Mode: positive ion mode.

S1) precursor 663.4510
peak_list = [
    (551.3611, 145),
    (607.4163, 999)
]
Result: Composition C42H64O4P+; not identified further. A better scan would help confirm this. Much of the strong signal is not assigned to this ion. Eluted at 64.4 min.

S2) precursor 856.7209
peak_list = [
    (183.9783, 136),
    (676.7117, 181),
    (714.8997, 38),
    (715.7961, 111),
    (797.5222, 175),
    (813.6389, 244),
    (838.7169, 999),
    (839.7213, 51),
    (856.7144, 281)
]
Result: Ion formula probably C50H98NO9+. Eluted at 64.5 min.

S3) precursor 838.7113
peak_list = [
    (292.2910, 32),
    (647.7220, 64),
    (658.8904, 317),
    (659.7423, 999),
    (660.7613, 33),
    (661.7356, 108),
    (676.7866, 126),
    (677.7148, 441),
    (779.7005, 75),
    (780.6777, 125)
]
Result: Composition C50H96NO8+; not identified further. Likely class: Sphingolipids. A better scan would help confirm this. Confidence 0.91. Eluted at 64.5 min.

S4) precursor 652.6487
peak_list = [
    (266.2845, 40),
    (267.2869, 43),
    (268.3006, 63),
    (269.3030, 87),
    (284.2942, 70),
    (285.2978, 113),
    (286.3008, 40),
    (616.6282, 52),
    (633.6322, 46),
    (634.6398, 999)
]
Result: Losses from the precursor: H2O to 634.6398. Composition C42H84NO3+; not identified further. The selected precursor is its M+2 isotope peak. Eluted at 64.5 min.

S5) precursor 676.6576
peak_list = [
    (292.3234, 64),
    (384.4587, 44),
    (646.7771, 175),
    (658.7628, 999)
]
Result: Reads as inorganic or metal-containing ion. A better scan would help confirm this. Confidence 0.78. Eluted at 64.5 min.

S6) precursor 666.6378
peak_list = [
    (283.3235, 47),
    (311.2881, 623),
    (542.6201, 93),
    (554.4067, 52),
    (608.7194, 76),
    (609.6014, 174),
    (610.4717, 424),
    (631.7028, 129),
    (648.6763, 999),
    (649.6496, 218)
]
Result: Ion formula probably C42H84NO4+. Much of the strong signal is not assigned to this ion. Eluted at 64.6 min.

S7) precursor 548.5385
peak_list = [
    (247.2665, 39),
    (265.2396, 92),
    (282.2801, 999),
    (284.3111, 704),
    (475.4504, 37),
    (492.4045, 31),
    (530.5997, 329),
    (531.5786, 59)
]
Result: Composition C36H70NO2+; not identified further. A better scan would help confirm this. Eluted at 64.7 min.

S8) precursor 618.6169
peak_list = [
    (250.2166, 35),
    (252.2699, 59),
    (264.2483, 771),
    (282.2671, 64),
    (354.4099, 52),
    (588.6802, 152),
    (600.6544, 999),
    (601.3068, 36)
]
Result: Composition C41H80NO2+; not identified further. A better scan would help confirm this. Much of the strong signal is not assigned to this ion. Eluted at 64.7 min.

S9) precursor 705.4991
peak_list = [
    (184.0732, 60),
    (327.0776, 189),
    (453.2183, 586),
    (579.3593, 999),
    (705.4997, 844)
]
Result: Ion formula probably C45H70O4P+. A better scan would help confirm this. Confidence 0.71. Eluted at 64.7 min.
Possible structures for C45H69O4P [M+H]+ (probability): tris(4-nonylphenyl) phosphate, CCCCCCCCCc1ccc(OP(=O)(Oc2ccc(CCCCCCCCC)cc2)Oc2ccc(CCCCCCCCC)cc2)cc1: 0.05; tris(2-nonylphenyl) phosphate, CCCCCCCCCc1ccccc1OP(=O)(Oc1ccccc1CCCCCCCCC)Oc1ccccc1CCCCCCCCC: 0.05; none of these: 0.90

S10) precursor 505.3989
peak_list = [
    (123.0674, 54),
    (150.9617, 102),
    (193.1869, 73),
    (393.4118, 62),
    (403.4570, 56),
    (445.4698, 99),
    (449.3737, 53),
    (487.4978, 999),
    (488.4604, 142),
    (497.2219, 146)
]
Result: Ion formula probably C30H53N2O4+. A better scan would help confirm this. Eluted at 64.8 min.

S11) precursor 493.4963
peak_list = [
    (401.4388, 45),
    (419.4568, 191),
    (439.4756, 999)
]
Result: Ion formula probably C33H65O2+. A better scan would help confirm this. Much of the strong signal is not assigned to this ion. Eluted at 64.8 min.

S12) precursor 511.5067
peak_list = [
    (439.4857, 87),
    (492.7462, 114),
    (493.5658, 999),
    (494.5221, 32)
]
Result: Composition C33H67O3+; not identified further. A better scan would help confirm this. Eluted at 64.9 min.

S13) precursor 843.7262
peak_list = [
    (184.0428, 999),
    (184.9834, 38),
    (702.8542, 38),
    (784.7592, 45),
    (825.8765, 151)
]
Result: A weak lead: SM 44:1;O2, C49H99N2O6P, [M+H]+. A better scan would help confirm this. Confidence 0.68. Eluted at 64.9 min.

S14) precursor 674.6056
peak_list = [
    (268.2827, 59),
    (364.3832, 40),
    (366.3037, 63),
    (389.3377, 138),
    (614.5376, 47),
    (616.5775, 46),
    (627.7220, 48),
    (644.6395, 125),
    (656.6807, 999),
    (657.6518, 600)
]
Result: Ion formula probably C43H80NO4+. A better scan would help confirm this. Eluted at 65.0 min.

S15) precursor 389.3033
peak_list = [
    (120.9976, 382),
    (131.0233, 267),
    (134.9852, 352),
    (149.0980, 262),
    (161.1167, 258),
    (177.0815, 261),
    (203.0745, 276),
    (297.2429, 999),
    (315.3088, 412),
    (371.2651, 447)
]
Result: Ion formula probably C25H41O3+. Eluted at 65.0 min.

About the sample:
Organism or sample type: Homo sapiens
Acquired on: LTQ Orbitrap Velos
Study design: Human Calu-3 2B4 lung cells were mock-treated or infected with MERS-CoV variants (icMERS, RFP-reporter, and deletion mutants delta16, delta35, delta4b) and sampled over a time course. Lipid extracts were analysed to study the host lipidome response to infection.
Sample: method: lipidomics, positive mode; material: Calu-3 2B4 cells; time: 24 hours; treatment: MERS-CoV delta4b mutant infection
Dataset: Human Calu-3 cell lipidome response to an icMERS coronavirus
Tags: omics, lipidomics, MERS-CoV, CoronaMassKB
